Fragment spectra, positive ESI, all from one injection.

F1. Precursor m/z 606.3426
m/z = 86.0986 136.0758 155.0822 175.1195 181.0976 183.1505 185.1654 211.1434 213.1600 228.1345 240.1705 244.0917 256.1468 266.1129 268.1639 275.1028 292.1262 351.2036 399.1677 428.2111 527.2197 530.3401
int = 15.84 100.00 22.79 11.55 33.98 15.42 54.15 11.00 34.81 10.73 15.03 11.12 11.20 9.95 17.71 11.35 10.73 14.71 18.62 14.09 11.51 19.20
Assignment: Low-mass fragments fit 136.0758 C8H10NO+. Often a marker: 136.0758 (tyrosine immonium); isomers are possible. Retention time: 249 s.

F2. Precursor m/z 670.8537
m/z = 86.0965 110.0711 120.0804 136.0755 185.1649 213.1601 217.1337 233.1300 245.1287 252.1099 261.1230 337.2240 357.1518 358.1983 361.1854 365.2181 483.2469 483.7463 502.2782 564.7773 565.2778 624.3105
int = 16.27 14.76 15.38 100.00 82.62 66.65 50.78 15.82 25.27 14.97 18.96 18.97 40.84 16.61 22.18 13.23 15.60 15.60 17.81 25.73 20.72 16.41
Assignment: Low-mass fragments fit 136.0755 C8H10NO+, 120.0804 C8H10N+, 110.0711 C5H8N3+, 86.0965 C5H12N+. Often a marker: 136.0755 (tyrosine immonium), 120.0804 (phenylalanine immonium), 86.0965 (leucine or isoleucine immonium); isomers are possible. Retention time: 249 s.

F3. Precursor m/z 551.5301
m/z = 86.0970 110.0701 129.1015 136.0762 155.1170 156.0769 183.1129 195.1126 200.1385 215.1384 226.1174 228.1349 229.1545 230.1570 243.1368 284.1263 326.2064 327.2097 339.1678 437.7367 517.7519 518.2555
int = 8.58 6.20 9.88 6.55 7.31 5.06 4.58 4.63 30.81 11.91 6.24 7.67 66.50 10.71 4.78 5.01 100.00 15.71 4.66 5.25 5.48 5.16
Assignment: Low-mass fragments fit 156.0769 C6H10N3O2+, 136.0762 C8H10NO+, 86.0970 C5H12N+. Retention time: 241 s.

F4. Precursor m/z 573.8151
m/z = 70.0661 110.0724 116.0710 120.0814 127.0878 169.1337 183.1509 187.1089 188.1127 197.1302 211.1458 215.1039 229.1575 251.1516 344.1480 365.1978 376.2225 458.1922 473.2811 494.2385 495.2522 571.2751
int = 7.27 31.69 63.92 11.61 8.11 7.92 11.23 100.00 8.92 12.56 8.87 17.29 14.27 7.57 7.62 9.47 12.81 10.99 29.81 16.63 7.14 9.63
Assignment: Low-mass fragments fit 169.1337 C9H17N2O+, 120.0814 C8H10N+, 116.0710 C5H10NO2+. Retention time: 266 s.

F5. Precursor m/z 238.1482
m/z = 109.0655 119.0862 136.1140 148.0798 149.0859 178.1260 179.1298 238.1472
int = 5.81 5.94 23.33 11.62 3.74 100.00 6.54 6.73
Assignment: Tentative formulas, best first: C10H24NO3S+ (score 0.14, explains 45%). Losses from the precursor: C2H4O2 to 178.1260. Retention time: 326 s.

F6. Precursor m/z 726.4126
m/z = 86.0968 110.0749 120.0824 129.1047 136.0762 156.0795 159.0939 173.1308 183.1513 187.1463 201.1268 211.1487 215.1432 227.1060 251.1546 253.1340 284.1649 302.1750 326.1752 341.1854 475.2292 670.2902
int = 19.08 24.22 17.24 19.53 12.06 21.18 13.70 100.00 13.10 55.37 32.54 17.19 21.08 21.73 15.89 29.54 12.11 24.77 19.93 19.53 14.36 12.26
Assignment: Low-mass fragments fit 136.0762 C8H10NO+, 86.0968 C5H12N+. Often a marker: 86.0968 (leucine or isoleucine immonium); isomers are possible. Retention time: 299 s.

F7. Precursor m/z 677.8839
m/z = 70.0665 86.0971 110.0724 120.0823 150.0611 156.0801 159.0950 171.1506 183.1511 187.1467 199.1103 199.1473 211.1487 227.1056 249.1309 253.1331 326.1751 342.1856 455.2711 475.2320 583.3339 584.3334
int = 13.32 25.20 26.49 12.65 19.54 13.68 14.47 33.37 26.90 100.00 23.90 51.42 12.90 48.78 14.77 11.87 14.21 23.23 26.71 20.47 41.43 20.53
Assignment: Low-mass fragments fit 156.0801 C11H10N+, 86.0971 C5H12N+. Often a marker: 86.0971 (leucine or isoleucine immonium); isomers are possible. Retention time: 294 s.

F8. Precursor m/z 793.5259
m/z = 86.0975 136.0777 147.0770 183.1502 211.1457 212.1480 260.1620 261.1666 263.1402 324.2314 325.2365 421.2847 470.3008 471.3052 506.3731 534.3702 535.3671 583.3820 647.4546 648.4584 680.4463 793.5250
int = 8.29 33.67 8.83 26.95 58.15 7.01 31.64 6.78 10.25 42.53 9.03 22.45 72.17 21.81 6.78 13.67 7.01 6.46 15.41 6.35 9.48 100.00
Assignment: No annotation. Retention time: 281 s.

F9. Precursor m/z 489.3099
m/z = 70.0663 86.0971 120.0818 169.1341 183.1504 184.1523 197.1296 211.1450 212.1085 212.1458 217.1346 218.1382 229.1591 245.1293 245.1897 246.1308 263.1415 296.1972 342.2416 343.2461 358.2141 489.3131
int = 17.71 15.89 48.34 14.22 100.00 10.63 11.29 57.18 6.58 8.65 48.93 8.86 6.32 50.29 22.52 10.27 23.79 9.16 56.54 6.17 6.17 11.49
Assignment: Ion C26H41N4O5+, likely [M+H]+ of C26H40N4O5; structure open. Retention time: 266 s.

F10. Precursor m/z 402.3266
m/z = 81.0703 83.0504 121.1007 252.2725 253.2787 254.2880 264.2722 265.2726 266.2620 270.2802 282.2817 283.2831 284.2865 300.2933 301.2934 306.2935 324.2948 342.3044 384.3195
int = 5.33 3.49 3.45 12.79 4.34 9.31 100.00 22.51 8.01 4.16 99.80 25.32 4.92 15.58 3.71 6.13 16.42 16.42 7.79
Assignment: Losses from the precursor: C2H4O2 to 342.3044. Low-mass fragments fit 81.0703 C6H9+. Retention time: 464 s.

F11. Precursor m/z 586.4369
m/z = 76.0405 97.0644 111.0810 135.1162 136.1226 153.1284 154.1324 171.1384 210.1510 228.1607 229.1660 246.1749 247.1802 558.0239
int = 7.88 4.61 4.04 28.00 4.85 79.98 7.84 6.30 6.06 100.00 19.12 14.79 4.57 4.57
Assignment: Low-mass fragments fit 171.1384 C10H19O2+, 135.1162 C10H15+. Retention time: 549 s.

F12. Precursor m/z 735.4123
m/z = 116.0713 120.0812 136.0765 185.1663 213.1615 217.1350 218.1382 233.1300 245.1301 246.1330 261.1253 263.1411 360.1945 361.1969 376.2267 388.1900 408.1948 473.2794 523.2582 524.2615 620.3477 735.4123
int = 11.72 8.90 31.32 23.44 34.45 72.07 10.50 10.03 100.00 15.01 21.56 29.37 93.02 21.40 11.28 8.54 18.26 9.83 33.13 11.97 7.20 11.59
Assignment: The ion is C39H55N6O8+. Retention time: 267 s.

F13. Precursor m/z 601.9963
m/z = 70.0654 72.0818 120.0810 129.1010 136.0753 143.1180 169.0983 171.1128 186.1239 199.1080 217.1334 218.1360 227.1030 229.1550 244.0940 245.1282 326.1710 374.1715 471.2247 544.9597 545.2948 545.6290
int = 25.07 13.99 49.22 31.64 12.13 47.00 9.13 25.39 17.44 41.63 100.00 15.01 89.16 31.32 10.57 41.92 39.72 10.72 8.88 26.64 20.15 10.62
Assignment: Low-mass fragments fit 171.1128 C8H15N2O2+, 143.1180 C7H15N2O+, 120.0810 C8H10N+, 70.0654 C4H8N+. Often a marker: 120.0810 (phenylalanine immonium), 70.0654 (proline immonium); isomers are possible. Retention time: 254 s.

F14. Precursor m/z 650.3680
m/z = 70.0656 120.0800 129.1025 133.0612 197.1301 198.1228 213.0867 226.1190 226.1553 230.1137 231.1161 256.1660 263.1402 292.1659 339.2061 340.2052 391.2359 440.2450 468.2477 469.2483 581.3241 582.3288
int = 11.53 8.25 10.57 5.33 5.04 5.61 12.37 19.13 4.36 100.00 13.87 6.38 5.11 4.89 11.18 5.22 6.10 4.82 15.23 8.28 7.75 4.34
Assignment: Low-mass fragments fit 129.1025 C6H13N2O+, 120.0800 C8H10N+, 70.0656 C4H8N+. Retention time: 246 s.

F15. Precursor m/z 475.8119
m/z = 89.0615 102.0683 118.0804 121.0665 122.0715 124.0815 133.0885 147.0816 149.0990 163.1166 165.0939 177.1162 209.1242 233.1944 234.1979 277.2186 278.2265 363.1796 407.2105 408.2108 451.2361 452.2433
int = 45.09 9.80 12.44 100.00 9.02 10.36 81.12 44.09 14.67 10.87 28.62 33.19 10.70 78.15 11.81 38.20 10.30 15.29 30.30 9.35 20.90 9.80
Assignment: No confident match or formula. Retention time: 431 s.

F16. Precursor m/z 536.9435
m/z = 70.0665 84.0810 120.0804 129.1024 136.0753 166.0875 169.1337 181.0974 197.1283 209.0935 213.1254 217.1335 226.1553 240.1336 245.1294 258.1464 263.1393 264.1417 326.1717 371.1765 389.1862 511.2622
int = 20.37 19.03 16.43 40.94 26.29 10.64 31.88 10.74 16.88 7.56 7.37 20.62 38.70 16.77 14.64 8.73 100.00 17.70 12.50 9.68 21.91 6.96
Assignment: Low-mass fragments fit 169.1337 C9H17N2O+, 129.1024 C6H13N2O+, 120.0804 C8H10N+, 84.0810 C5H10N+. Often a marker: 120.0804 (phenylalanine immonium), 84.0810 (lysine or pipecolate immonium); isomers are possible. Retention time: 251 s.

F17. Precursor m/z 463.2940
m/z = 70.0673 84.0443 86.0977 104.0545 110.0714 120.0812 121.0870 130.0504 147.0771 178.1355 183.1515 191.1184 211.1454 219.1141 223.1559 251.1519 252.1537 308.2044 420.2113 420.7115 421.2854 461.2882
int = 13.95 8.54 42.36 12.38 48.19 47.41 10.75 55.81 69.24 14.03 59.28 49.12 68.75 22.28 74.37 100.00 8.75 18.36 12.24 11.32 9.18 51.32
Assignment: Low-mass fragments fit 130.0504 C5H8NO3+, 120.0812 C8H10N+, 110.0714 C5H8N3+, 84.0443 C4H6NO+. Often a marker: 120.0812 (phenylalanine immonium), 110.0714 (histidine immonium); isomers are possible. Retention time: 267 s.

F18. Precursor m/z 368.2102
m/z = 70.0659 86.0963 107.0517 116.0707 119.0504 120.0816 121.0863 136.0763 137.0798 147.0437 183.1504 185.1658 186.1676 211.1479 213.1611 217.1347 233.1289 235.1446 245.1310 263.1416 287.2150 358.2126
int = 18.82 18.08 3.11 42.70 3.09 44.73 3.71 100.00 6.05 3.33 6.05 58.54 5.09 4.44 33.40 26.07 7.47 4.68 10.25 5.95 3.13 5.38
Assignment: Low-mass fragments fit 136.0763 C8H10NO+, 116.0707 C5H10NO2+, 86.0963 C5H12N+. Often a marker: 136.0763 (tyrosine immonium), 86.0963 (leucine or isoleucine immonium); isomers are possible. Retention time: 268 s.

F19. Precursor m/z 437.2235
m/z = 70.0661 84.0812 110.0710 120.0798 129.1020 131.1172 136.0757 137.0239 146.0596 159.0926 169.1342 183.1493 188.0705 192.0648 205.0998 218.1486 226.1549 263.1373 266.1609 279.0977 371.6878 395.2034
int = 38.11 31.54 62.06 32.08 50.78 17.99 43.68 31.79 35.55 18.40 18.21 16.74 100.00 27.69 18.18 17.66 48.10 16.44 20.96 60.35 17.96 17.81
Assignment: Low-mass fragments fit 169.1342 C9H17N2O+, 136.0757 C8H10NO+, 129.1020 C6H13N2O+, 110.0710 C5H8N3+, 84.0812 C5H10N+. Often a marker: 136.0757 (tyrosine immonium), 110.0710 (histidine immonium), 84.0812 (lysine or pipecolate immonium); isomers are possible. Retention time: 245 s.

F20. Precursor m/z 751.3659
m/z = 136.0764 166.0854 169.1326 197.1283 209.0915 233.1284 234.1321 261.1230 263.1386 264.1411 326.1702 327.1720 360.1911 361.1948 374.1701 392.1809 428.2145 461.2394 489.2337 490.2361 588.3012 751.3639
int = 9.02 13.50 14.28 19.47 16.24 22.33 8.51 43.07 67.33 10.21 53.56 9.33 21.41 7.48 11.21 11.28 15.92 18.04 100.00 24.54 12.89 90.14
label = [C8H10NO+] [C9H12NO2+] - [C10H17N2O2+] [C10H13N2O3+] [C13H17N2O2+] - [C14H17N2O3+] [C14H19N2O3+] - [C15H24N3O5+] - [C19H26N3O4+] - [C19H24N3O5+] [C19H26N3O6+] [C18H30N5O7+] - [C24H33N4O7+] - [C29H42N5O8+] [precursor]
Assignment: [M+H]+ of C38H50N6O10; probably CC(C)C(NC(=O)C1CCCN1C(=O)C(N)Cc1ccc(O)cc1)C(=O)NC(CCC(=O)O)C(=O)N1CCCC1C(=O)NC(Cc1ccccc1)C(=O)O or a near isomer. Retention time: 245 s.
Ranked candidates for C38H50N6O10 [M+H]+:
- CC(C)C(NC(=O)C1CCCN1C(=O)C(N)Cc1ccc(O)cc1)C(=O)NC(CCC(=O)O)C(=O)N1CCCC1C(=O)NC(Cc1ccccc1)C(=O)O, p=77%
- not listed, p=23%

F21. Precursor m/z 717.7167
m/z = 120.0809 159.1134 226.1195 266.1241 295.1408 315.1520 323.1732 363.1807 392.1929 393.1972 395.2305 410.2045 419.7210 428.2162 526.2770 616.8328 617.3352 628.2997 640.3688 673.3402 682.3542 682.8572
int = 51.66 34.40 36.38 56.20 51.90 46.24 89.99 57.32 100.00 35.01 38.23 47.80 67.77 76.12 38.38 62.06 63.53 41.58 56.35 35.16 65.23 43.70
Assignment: Low-mass fragments fit 120.0809 C8H10N+. Often a marker: 120.0809 (phenylalanine immonium); isomers are possible. Retention time: 263 s.

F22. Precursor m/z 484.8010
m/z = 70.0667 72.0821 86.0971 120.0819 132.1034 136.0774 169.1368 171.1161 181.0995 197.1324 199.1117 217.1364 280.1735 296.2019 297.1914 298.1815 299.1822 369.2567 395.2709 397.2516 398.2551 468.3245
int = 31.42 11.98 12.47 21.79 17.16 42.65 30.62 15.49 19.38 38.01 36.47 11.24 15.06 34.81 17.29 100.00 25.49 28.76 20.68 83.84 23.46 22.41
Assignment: Low-mass fragments fit 171.1161 C13H15+, 86.0971 C5H12N+. Retention time: 293 s.

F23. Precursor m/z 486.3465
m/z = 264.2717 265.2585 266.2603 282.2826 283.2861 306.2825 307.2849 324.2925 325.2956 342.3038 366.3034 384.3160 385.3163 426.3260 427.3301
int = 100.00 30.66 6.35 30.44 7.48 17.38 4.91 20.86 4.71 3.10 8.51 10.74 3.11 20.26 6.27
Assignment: Losses from the precursor: C2H4O2 to 426.3260, C6H10O5 to 324.2925, C6H12O6 to 306.2825. Retention time: 533 s.

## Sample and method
Source given for the study: food metagenome
Instrument: maXis
Extract: ethanol-water (19:1)
Material: Cheese_cow_soft_not_bloomy
Method: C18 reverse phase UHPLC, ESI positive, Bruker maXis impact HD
Setting: solid material, frozen
Title: GFOP - Food - Beverage - Data set 1
Tags: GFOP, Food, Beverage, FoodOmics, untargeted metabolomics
